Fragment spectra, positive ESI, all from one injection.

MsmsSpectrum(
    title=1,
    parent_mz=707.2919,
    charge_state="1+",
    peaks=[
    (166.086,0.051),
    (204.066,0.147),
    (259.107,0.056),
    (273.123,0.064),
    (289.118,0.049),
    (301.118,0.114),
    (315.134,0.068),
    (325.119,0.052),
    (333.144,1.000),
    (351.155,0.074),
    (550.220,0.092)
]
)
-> Likely formula C36H42N4O11 ([M+H]+, ion C36H43N4O11+). This scan alone may not settle the call. Confidence 0.71. RT 3.0 min.

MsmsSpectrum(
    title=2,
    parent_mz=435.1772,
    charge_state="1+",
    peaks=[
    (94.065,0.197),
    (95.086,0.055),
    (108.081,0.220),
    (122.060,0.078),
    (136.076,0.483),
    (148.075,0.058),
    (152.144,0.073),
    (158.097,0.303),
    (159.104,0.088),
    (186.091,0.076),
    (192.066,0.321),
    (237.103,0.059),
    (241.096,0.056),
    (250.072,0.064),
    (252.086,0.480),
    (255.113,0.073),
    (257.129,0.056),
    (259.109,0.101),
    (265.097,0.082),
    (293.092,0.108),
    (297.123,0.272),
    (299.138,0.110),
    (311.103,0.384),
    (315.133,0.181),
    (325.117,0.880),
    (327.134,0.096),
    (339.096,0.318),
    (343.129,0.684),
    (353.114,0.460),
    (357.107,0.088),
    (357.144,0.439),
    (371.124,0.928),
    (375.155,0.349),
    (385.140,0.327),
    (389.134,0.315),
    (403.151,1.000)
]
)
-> Main product ions: 403.151 C20H23N2O7+, 371.124 C19H19N2O6+, 343.129 C18H19N2O5+, 325.117 C18H17N2O4+. Tentative composition C21H27N2O8+. Confidence 0.51. RT 3.1 min.

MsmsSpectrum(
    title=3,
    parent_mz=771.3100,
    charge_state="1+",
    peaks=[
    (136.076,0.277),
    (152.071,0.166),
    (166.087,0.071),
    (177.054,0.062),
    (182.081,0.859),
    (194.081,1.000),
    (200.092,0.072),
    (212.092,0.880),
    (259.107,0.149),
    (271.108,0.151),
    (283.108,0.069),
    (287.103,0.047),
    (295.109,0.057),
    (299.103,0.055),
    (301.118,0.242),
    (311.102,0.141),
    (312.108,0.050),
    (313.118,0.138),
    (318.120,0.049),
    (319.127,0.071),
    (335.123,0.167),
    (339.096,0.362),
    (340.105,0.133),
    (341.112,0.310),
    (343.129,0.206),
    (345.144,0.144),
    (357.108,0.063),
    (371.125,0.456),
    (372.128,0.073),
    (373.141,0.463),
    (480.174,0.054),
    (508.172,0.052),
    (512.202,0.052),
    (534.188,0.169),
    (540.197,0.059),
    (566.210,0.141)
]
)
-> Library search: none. Formula: undetermined. Fragments with one fitting formula: 166.087 C9H12NO2+, 152.071 C8H10NO2+, 136.076 C8H10NO+. Often a marker: 136.076 (tyrosine immonium); isomers are possible. RT 2.8 min.

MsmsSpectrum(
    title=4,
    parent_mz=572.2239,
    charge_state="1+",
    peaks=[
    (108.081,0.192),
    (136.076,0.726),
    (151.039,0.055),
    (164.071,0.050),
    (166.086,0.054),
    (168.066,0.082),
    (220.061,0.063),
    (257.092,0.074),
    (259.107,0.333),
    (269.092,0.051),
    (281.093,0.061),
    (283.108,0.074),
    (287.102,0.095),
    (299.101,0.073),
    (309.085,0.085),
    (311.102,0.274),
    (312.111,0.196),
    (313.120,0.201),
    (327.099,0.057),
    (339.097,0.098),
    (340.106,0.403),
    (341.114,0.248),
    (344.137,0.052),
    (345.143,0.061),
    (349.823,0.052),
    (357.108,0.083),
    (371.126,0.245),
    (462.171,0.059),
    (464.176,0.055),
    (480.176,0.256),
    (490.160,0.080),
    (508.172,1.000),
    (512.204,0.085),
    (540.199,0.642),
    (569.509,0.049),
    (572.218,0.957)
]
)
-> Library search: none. Formula: undetermined. Neutral losses: CH4O to 540.199. Fragments with one fitting formula: 168.066 C8H10NO3+, 136.076 C8H10NO+, 108.081 C7H10N+. Often a marker: 136.076 (tyrosine immonium); isomers are possible. RT 2.9 min.

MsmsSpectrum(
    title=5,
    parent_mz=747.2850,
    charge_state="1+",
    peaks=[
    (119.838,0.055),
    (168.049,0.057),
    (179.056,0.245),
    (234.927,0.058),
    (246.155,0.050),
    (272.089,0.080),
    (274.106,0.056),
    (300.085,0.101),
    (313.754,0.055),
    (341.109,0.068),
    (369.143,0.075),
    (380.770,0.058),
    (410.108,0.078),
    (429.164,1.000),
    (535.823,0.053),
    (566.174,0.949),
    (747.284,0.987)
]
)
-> Tentative composition C37H47O16+. This ion alone may not settle the call. RT 3.1 min.

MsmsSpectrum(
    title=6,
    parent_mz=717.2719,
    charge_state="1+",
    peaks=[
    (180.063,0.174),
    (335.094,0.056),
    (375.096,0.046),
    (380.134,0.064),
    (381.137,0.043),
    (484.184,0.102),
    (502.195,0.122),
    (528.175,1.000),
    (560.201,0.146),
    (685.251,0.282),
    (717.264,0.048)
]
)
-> Tentative composition C35H42N4NaO11+. This scan alone may not settle the call. Confidence 0.70. RT 2.8 min.

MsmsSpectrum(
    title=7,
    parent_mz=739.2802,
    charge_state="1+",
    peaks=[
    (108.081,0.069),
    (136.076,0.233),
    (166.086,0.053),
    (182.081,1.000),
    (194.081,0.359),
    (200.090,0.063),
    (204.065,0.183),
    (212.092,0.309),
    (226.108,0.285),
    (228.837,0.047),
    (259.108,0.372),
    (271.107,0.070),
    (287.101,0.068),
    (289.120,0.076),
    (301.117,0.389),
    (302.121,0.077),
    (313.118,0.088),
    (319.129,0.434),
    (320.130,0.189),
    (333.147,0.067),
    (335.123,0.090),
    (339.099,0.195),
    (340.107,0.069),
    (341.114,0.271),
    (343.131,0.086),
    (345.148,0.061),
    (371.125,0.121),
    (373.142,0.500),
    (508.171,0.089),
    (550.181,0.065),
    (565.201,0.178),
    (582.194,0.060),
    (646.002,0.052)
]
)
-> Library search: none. Formula: undetermined. Fragments with one fitting formula: 136.076 C8H10NO+, 108.081 C7H10N+. Often a marker: 136.076 (tyrosine immonium); isomers are possible. RT 2.8 min.

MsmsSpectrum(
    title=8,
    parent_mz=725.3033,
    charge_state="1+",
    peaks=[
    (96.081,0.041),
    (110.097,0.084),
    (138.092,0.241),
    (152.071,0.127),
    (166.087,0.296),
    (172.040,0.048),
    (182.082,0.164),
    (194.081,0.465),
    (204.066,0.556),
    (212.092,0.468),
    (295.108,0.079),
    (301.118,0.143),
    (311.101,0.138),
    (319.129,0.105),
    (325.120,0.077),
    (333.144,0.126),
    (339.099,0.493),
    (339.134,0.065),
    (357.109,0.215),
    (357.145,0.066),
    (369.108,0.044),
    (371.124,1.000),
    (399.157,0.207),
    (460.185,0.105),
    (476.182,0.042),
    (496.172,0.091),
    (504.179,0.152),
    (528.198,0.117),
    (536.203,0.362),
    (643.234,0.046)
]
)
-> Tentative composition C36H45N4O12+. This ion alone may not settle the call. Confidence 0.62. RT 2.8 min.

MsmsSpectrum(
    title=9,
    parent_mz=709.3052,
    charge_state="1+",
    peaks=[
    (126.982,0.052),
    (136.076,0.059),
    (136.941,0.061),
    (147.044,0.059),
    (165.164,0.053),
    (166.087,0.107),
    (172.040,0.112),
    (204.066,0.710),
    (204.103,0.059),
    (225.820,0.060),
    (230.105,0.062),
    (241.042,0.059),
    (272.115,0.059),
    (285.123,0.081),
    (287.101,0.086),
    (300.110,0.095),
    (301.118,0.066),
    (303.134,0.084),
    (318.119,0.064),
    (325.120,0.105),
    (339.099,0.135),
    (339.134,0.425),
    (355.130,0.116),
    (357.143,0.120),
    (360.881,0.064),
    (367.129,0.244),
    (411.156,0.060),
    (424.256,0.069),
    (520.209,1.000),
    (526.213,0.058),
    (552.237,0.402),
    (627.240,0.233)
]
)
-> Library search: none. Formula: undetermined. Fragments with one fitting formula: 166.087 C9H12NO2+, 165.164 C12H21+, 136.076 C8H10NO+. RT 3.0 min.

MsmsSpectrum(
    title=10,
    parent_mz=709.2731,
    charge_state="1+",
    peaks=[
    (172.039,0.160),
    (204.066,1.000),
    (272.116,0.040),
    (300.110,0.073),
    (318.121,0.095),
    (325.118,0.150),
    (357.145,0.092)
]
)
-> Fragment formulas: 357.145 C19H21N2O5+, 325.118 C18H17N2O4+, 204.066 C11H10NO3+, 172.039 C10H6NO2+. Tentative composition C35H41N4O12+. Confidence 0.58. RT 2.9 min.
Possible structures for C35H40N4O12 [M+H]+ (probability): COC(=O)C1C(=O)c2c([nH]c(Cc3[nH]c(C=O)c(C)c3CCO)c2C)C1c1[nH]c(CC2NC(=O)C(C(O)CO)=C2C(=O)O)c(C)c1CCC(=O)O (in silico) (12%); not listed (88%)

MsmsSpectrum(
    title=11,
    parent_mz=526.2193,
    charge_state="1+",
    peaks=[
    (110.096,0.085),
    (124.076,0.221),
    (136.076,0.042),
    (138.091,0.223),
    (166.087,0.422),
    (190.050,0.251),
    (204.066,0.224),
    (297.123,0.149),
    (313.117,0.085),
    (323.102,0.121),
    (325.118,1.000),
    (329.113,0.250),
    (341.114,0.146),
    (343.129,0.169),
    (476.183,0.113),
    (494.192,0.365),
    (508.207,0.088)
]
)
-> Fragments: 325.118 C18H17N2O4+, 166.087 C9H12NO2+. Likely formula C27H31N3O8 ([M+H]+, ion C27H32N3O8+). Confidence 0.79. RT 2.8 min.

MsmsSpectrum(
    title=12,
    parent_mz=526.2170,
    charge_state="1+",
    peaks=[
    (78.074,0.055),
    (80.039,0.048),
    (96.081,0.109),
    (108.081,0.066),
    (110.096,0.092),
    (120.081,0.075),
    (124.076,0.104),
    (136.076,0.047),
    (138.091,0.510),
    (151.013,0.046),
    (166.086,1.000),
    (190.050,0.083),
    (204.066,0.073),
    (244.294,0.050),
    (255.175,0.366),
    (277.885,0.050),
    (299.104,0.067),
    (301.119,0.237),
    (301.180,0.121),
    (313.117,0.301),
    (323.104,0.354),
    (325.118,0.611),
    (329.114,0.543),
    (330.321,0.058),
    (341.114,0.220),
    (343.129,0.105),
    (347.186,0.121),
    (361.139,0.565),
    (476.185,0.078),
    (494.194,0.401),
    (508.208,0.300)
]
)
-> Fragment formulas: 325.118 C18H17N2O4+, 166.086 C9H12NO2+. Likely formula C27H31N3O8 ([M+H]+, ion C27H32N3O8+). Confidence 0.84. RT 2.8 min.

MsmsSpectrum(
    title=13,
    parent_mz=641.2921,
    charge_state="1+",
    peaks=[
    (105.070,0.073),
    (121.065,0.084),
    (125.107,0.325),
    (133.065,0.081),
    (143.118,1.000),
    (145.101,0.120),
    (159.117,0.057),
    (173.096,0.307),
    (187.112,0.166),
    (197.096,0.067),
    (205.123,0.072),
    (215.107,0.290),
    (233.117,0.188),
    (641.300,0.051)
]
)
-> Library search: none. Tentative formulas, best first: C30H45N2O13+ (98% of fragment height). Fragments with one fitting formula: 145.101 C11H13+, 143.118 C7H15N2O+, 125.107 C7H13N2+. RT 3.0 min.

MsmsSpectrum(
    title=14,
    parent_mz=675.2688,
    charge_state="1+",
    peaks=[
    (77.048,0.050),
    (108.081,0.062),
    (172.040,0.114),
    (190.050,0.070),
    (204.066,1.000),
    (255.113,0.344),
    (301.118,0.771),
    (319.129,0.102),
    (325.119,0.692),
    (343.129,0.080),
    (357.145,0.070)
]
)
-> Peaks explained: 301.118 C16H17N2O4+, 204.066 C11H10NO3+. Tentative composition C35H39N4O10+. Class: Tetrapyrroles and derivatives. Confidence 0.73. RT 2.8 min.

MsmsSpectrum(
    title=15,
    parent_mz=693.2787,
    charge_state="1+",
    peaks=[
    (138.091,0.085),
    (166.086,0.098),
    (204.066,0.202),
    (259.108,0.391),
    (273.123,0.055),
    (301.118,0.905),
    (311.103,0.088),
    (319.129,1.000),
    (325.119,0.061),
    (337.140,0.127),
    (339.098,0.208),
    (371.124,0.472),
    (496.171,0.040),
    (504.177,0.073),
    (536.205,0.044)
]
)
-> Main product ions: 371.124 C19H19N2O6+, 319.129 C16H19N2O5+, 301.118 C16H17N2O4+, 259.108 C14H15N2O3+. Likely formula C35H40N4O11 ([M+H]+, ion C35H41N4O11+). Confidence 0.78. RT 2.8 min.

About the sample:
Sample origin: Cucumis melo
Instrument: Q Exactive
Material: leaf 5
Treatment: uninoculated control
Study: bacterized plants
MassIVE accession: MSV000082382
